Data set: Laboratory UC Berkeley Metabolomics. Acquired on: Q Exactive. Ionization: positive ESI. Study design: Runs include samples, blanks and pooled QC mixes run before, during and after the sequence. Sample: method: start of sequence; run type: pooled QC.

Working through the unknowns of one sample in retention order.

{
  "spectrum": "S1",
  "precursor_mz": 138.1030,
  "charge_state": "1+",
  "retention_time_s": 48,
  "peaks": {"138.103": [100, "precursor"], "128.951": 3, "122.097": 2, "122.072": [3, "C6H8N3+ (loss of CH4)"], "121.076": [2, "C7H9N2+ (loss of NH3)"], "113.964": 1, "112.087": [2, "C5H10N3+ (loss of C2H2)"], "112.076": 1, "111.968": 5, "111.092": [8, "C6H11N2+ (loss of HCN)"], "110.071": [9, "C5H8N3+ (loss of C2H4)"], "109.076": [2, "C6H9N2+ (loss of CH3N)"], "98.071": [2, "C4H8N3+ (loss of C3H4)"], "97.076": [6, "C5H9N2+ (loss of C2H3N)"], "97.064": 2, "95.060": [3, "C5H7N2+ (loss of C2H5N)"], "94.065": [2, "C6H8N+ (loss of CH4N2)"], "84.081": [1, "C5H10N+ (loss of C2H2N2)"], "83.061": [7, "C4H7N2+ (loss of C3H5N)"], "82.065": [3, "C5H8N+ (loss of C2H4N2)"], "81.045": [2, "C4H5N2+ (loss of C3H7N)"], "79.021": 16, "71.061": [8, "C3H7N2+ (loss of C4H5N)"], "70.065": [2, "C4H8N+ (loss of C3H4N2)"], "69.045": [2, "C3H5N2+ (loss of C4H7N)"], "68.050": [1, "C4H6N+ (loss of C3H6N2)"], "58.066": [1, "C3H8N+ (loss of C4H4N2)"], "56.050": [3, "C3H6N+ (loss of C4H6N2)"]}
}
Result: Best ion formula, uncertain: C7H12N3+. This ion alone may not settle the call.

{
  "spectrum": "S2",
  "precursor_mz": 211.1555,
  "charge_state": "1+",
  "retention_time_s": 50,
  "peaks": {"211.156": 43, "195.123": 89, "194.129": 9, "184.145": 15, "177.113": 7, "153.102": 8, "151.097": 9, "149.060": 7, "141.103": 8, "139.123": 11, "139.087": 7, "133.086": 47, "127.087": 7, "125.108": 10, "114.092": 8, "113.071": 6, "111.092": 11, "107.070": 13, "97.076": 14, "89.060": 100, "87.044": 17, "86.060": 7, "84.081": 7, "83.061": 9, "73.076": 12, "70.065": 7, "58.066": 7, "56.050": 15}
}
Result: Ion formula C10H19N4O+; adduct and structure open. This ion alone may not settle the call.

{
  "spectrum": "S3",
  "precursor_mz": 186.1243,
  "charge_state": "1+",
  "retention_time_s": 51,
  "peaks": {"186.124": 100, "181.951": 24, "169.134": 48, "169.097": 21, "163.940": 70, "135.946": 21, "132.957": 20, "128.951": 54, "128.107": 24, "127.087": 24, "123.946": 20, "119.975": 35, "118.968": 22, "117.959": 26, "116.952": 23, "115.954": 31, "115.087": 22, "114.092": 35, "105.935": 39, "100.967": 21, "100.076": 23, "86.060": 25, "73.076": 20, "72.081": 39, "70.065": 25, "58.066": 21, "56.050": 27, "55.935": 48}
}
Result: Best ion formula, uncertain: C8H16N3O2+. This ion alone may not settle the call.

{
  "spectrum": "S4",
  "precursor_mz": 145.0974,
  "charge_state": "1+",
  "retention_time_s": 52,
  "peaks": {"145.097": [100, "precursor"], "128.144": 21, "128.107": 29, "128.071": [18, "C6H10NO2+ (loss of NH3)"], "127.123": 19, "127.087": [21, "C6H11N2O+ (loss of H2O)"], "122.019": 11, "121.966": 21, "103.087": [34, "C4H11N2O+ (loss of C2H2O)"], "102.092": [9, "C5H12NO+ (loss of HNCO)"], "101.071": [10, "C4H9N2O+ (loss of C2H4O)"], "100.112": 78, "100.076": [27, "C5H10NO+ (loss of CH3NO)"], "99.044": [21, "C5H7O2+ (loss of CH6N2)"], "90.091": [9, "C4H12NO+ (loss of C2HNO)"], "86.097": [22, "C5H12N+ (loss of CHNO2)"], "86.060": [26, "C4H8NO+ (loss of C2H5NO)"], "85.076": [14, "C4H9N2+ (loss of C2H4O2)"], "84.960": 12, "81.070": 9, "73.076": [11, "C3H9N2+ (loss of C3H4O2)"], "72.081": [42, "C4H10N+ (loss of C2H3NO2)"], "70.065": [10, "C4H8N+ (loss of C2H5NO2)"], "69.070": [9, "C5H9+ (loss of CH4N2O2)"], "59.061": [11, "C2H7N2+ (loss of C4H6O2)"], "58.066": [20, "C3H8N+ (loss of C3H5NO2)"], "56.050": [27, "C3H6N+ (loss of C3H7NO2)"], "55.055": [9, "C4H7+ (loss of C2H6N2O2)"]}
}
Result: C6H13N2O2+; most likely C6H12N2O2 as [M+H]+. No structure assigned.

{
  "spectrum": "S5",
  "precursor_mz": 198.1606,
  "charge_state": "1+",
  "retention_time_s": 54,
  "peaks": {"198.161": [100, "precursor"], "181.134": [16, "C10H17N2O+ (loss of NH3)"], "158.962": 32, "158.003": 20, "146.962": 18, "141.103": [16, "C7H13N2O+ (loss of C3H7N)"], "139.087": [14, "C7H11N2O+ (loss of C3H9N)"], "135.946": 19, "128.951": 76, "125.003": 16, "114.092": [13, "C6H12NO+ (loss of C4H8N2)"], "111.117": [13, "C8H15+ (loss of C2H5N3O)"], "111.092": [17, "C6H11N2+ (loss of C4H9NO)"], "106.992": 13, "100.076": [15, "C5H10NO+ (loss of C5H10N2)"], "99.092": [16, "C5H11N2+ (loss of C5H9NO)"], "97.076": [18, "C5H9N2+"], "86.060": [14, "C4H8NO+"], "85.076": [13, "C4H9N2+"], "84.081": [12, "C5H10N+"], "83.060": [17, "C4H7N2+"], "73.076": [16, "C3H9N2+"], "72.081": [21, "C4H10N+"], "70.065": [14, "C4H8N+"], "69.070": [23, "C5H9+"], "59.061": [12, "C2H7N2+"], "58.066": [14, "C3H8N+"], "56.050": [23, "C3H6N+"]}
}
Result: Best ion formula, uncertain: C10H20N3O+. This ion alone may not settle the call.

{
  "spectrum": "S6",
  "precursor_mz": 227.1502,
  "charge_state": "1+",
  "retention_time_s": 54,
  "peaks": {"227.150": [28, "precursor"], "210.160": 12, "209.165": 11, "168.113": [13, "C8H14N3O+ (loss of C2H5NO)"], "163.940": 16, "158.964": 10, "156.113": [10, "C7H14N3O+ (loss of C3H5NO)"], "155.118": [13, "C8H15N2O+ (loss of C2H4N2O)"], "141.103": [12, "C7H13N2O+ (loss of C3H6N2O)"], "139.087": [8, "C7H11N2O+ (loss of C3H8N2O)"], "115.087": [8, "C5H11N2O+"], "114.091": [11, "C6H12NO+"], "113.107": [10, "C6H13N2+"], "112.087": [8, "C5H10N3+"], "100.076": [13, "C5H10NO+"], "97.076": [15, "C5H9N2+"], "90.977": 100, "87.044": [8, "C4H7O2+"], "86.060": [14, "C4H8NO+"], "85.076": [9, "C4H9N2+"], "84.081": [10, "C5H10N+"], "83.061": [12, "C4H7N2+"], "73.076": [16, "C3H9N2+"], "72.081": [15, "C4H10N+"], "70.065": [13, "C4H8N+"], "59.061": [10, "C2H7N2+"], "58.066": [11, "C3H8N+"], "56.050": [12, "C3H6N+"]}
}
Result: Best ion formula, uncertain: C10H19N4O2+. The call may need more than this one scan.

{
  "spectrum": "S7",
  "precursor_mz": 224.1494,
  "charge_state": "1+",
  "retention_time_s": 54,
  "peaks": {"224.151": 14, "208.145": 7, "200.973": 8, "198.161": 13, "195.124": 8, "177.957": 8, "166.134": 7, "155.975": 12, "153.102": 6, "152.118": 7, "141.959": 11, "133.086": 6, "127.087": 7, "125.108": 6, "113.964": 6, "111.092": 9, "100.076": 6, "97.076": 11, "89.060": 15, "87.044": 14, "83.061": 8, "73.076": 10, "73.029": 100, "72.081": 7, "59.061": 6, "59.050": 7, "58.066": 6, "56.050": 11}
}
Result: Fragments with one fitting formula: 166.134 C9H16N3+, 153.102 C8H13N2O+, 152.118 C8H14N3+, 133.086 C6H13O3+, 127.087 C6H11N2O+, 125.108 C7H13N2+, 111.092 C6H11N2+, 97.076 C5H9N2+, 89.060 C4H9O2+, 83.061 C4H7N2+, 73.076 C3H9N2+, 72.081 C4H10N+, 59.061 C2H7N2+, 59.050 C3H7O+, 58.066 C3H8N+. Commonly read as 89.060 (polyethylene glycol unit), though other structures fit. Candidate ion formulas, none certain: C9H22NO5+ 0.35. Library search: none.

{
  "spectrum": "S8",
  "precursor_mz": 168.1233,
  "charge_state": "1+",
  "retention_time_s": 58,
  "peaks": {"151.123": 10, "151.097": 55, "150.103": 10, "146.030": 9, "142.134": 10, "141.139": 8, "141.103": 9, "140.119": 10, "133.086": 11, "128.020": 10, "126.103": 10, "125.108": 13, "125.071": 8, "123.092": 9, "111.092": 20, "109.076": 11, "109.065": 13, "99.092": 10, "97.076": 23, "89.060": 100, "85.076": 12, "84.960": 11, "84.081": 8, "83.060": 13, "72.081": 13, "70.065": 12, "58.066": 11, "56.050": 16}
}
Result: Mass differences fit NH3 to 151.097, H2O + NH3 to 133.086. Fragments with one fitting formula: 151.097 C6H15O4+, 140.119 C7H14N3+, 126.103 C6H12N3+, 125.108 C7H13N2+, 123.092 C7H11N2+, 111.092 C6H11N2+, 109.076 C6H9N2+, 99.092 C5H11N2+, 97.076 C5H9N2+, 85.076 C4H9N2+, 83.060 C4H7N2+. Formula: undetermined. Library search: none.

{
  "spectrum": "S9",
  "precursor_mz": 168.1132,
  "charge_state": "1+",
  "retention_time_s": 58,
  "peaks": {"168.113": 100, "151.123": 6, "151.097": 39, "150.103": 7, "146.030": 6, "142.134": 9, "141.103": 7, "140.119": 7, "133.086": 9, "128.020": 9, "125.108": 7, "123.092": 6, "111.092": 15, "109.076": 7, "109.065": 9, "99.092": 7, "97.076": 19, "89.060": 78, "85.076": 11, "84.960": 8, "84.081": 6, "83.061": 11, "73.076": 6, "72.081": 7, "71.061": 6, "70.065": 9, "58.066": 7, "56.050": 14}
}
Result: Best ion formula, uncertain: C8H14N3O+.

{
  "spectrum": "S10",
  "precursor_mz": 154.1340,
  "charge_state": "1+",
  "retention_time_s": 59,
  "peaks": {"154.134": [100, "precursor"], "139.087": 8, "138.103": [11, "C7H12N3+ (loss of CH4)"], "137.108": [16, "C8H13N2+ (loss of NH3)"], "136.087": 8, "130.982": 17, "128.119": [8, "C6H14N3+ (loss of C2H2)"], "127.123": [8, "C7H15N2+ (loss of HCN)"], "127.087": 11, "125.071": 9, "113.964": 30, "113.108": [13, "C6H13N2+ (loss of C2H3N)"], "112.087": [22, "C5H10N3+ (loss of C3H6)"], "111.092": [22, "C6H11N2+ (loss of C2H5N)"], "109.101": 8, "109.076": [9, "C6H9N2+ (loss of C2H7N)"], "99.092": [10, "C5H11N2+ (loss of C3H5N)"], "97.076": [27, "C5H9N2+ (loss of C3H7N)"], "96.081": [7, "C6H10N+ (loss of C2H6N2)"], "86.097": [9, "C5H12N+ (loss of C3H4N2)"], "85.076": [20, "C4H9N2+ (loss of C4H7N)"], "83.061": [22, "C4H7N2+ (loss of C4H9N)"], "73.076": [12, "C3H9N2+ (loss of C5H7N)"], "72.937": 10, "72.081": [25, "C4H10N+ (loss of C4H6N2)"], "70.065": [12, "C4H8N+ (loss of C4H8N2)"], "58.066": [14, "C3H8N+ (loss of C5H8N2)"], "56.050": [19, "C3H6N+ (loss of C5H10N2)"]}
}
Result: Ion formula C8H16N3+; adduct and structure open.

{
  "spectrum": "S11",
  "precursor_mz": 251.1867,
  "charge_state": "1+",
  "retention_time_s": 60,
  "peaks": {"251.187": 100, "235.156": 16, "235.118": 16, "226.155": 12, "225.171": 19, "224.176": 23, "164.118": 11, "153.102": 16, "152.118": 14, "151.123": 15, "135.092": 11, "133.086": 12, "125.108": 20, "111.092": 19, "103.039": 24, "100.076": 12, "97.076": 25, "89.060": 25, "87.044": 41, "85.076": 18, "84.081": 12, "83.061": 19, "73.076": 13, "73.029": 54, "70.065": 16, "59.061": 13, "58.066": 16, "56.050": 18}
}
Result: Mass differences fit HCN to 224.176. Fragments with one fitting formula: 164.118 C9H14N3+, 153.102 C8H13N2O+, 152.118 C8H14N3+, 151.123 C9H15N2+, 135.092 C8H11N2+, 133.086 C6H13O3+, 125.108 C7H13N2+, 111.092 C6H11N2+, 100.076 C5H10NO+, 97.076 C5H9N2+, 89.060 C4H9O2+, 85.076 C4H9N2+, 84.081 C5H10N+, 83.061 C4H7N2+, 73.076 C3H9N2+, 70.065 C4H8N+, 59.061 C2H7N2+, 58.066 C3H8N+, 56.050 C3H6N+. Commonly read as 133.086 (polyethylene glycol unit), 89.060 (polyethylene glycol unit), 84.081 (lysine or pipecolate immonium), though other structures fit. Formula: undetermined. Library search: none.

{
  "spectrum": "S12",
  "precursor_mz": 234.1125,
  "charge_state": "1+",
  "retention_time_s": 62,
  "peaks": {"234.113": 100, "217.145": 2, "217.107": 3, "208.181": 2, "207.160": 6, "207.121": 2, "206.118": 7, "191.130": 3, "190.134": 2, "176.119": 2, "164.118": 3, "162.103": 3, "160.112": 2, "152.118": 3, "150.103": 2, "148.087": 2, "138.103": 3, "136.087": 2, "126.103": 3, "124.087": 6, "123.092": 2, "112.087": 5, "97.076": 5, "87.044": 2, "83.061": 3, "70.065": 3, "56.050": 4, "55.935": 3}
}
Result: Mass differences fit CO to 206.118, C2H2O3 to 160.112. Fragments with one fitting formula: 164.118 C9H14N3+, 162.103 C9H12N3+, 160.112 C11H14N+, 152.118 C8H14N3+, 138.103 C7H12N3+, 126.103 C6H12N3+, 124.087 C6H10N3+, 123.092 C7H11N2+, 112.087 C5H10N3+, 97.076 C5H9N2+, 87.044 C4H7O2+, 83.061 C4H7N2+, 70.065 C4H8N+, 56.050 C3H6N+. Commonly read as 70.065 (proline immonium), though other structures fit. Formula: undetermined. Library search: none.

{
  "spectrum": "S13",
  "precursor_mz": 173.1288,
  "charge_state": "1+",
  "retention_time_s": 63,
  "peaks": {"173.129": [100, "precursor"], "157.097": [9, "C7H13N2O2+ (loss of CH4)"], "156.139": 13, "155.118": [17, "C8H15N2O+ (loss of H2O)"], "128.951": 10, "128.144": 18, "116.071": [7, "C5H10NO2+ (loss of C3H7N)"], "115.087": [13, "C5H11N2O+ (loss of C3H6O)"], "114.092": [18, "C6H12NO+ (loss of C2H5NO)"], "113.107": [8, "C6H13N2+ (loss of C2H4O2)"], "109.101": 9, "102.091": [7, "C5H12NO+ (loss of C3H5NO)"], "100.112": [31, "C6H14N+ (loss of C2H3NO2)"], "100.076": [14, "C5H10NO+ (loss of C3H7NO)"], "97.065": [14, "C6H9O+ (loss of C2H8N2O)"], "95.086": [12, "C7H11+ (loss of CH6N2O2)"], "88.076": [8, "C4H10NO+ (loss of C4H7NO)"], "87.044": [29, "C4H7O2+ (loss of C4H10N2)"], "86.097": [6, "C5H12N+ (loss of C3H5NO2)"], "86.060": [12, "C4H8NO+ (loss of C4H9NO)"], "84.081": [7, "C5H10N+ (loss of C3H7NO2)"], "74.060": [8, "C3H8NO+ (loss of C5H9NO)"], "73.076": [8, "C3H9N2+"], "72.081": [9, "C4H10N+"], "70.065": [8, "C4H8N+"], "69.070": [8, "C5H9+"], "58.066": [10, "C3H8N+"], "56.050": [12, "C3H6N+"]}
}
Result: C8H17N2O2+; most likely C8H16N2O2 as [M+H]+. No structure assigned.
Possible structures for C8H16N2O2 [M+H]+ (probability): 0.09 CC(=O)C(=O)NCCCCCN (in silico) | 0.08 N-(4-acetamidobutyl)acetamide, CC(=O)NCCCCNC(C)=O | 0.83 other

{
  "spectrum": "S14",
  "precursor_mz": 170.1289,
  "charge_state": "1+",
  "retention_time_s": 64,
  "peaks": {"155.118": 54, "149.961": 16, "148.977": 100, "145.134": 16, "130.967": 78, "128.144": 48, "128.107": [28, "C7H14NO+ (loss of CH2N2)"], "127.087": [19, "C6H11N2O+ (loss of C2H5N)"], "115.087": [17, "C5H11N2O+ (loss of C3H5N)"], "114.092": [42, "C6H12NO+ (loss of C2H4N2)"], "113.108": [20, "C6H13N2+ (loss of C2H3NO)"], "109.101": 20, "107.950": 20, "100.112": [81, "C6H14N+ (loss of C2H2N2O)"], "100.076": [32, "C5H10NO+ (loss of C3H6N2)"], "95.086": [19, "C7H11+ (loss of CH5N3O)"], "89.940": 21, "88.076": [16, "C4H10NO+ (loss of C4H6N2)"], "86.097": [22, "C5H12N+ (loss of C3H4N2O)"], "86.060": [22, "C4H8NO+ (loss of C4H8N2)"], "85.076": [17, "C4H9N2+ (loss of C4H7NO)"], "84.960": 24, "73.076": [21, "C3H9N2+ (loss of C5H7NO)"], "72.081": [32, "C4H10N+ (loss of C4H6N2O)"], "70.065": [21, "C4H8N+"], "59.061": [16, "C2H7N2+"], "58.066": [34, "C3H8N+"], "56.050": [31, "C3H6N+"]}
}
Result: Ion formula C8H16N3O+; adduct and structure open. This ion alone may not settle the call.

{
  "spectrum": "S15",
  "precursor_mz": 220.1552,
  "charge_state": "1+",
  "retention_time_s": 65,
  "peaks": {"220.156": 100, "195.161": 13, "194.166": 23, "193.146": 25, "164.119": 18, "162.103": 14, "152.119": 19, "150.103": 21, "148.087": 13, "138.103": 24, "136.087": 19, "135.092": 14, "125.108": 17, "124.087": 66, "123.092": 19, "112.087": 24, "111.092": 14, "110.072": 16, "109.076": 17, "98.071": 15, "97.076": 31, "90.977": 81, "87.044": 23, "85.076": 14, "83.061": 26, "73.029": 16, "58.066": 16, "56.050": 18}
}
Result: Fragments with one fitting formula: 164.119 C9H14N3+, 162.103 C9H12N3+, 152.119 C8H14N3+, 150.103 C8H12N3+, 148.087 C8H10N3+, 138.103 C7H12N3+, 136.087 C7H10N3+, 135.092 C8H11N2+, 125.108 C7H13N2+, 124.087 C6H10N3+, 123.092 C7H11N2+, 112.087 C5H10N3+, 111.092 C6H11N2+, 110.072 C5H8N3+, 109.076 C6H9N2+, 98.071 C4H8N3+, 97.076 C5H9N2+, 87.044 C4H7O2+, 85.076 C4H9N2+, 83.061 C4H7N2+, 73.029 C3H5O2+, 58.066 C3H8N+, 56.050 C3H6N+. Commonly read as 110.072 (histidine immonium), though other structures fit. Formula: undetermined. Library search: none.
